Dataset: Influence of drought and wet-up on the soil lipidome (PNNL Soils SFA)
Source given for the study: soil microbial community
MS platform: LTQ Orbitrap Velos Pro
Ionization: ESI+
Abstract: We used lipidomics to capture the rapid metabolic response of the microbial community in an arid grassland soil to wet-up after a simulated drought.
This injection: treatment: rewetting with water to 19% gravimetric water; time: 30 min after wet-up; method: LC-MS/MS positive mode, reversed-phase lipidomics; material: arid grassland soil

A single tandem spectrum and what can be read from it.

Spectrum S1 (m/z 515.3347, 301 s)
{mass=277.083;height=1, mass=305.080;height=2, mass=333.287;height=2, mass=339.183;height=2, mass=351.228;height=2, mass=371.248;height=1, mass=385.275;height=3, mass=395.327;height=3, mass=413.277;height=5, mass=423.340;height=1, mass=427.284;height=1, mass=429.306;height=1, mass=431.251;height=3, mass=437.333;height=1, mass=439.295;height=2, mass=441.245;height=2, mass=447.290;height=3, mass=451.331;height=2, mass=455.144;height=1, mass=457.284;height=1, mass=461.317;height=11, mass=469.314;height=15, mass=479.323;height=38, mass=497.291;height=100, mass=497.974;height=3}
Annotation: Composition C31H47O6+; not identified further. A better scan would help confirm this. Some main peaks are unassigned, so the spectrum may be mixed.
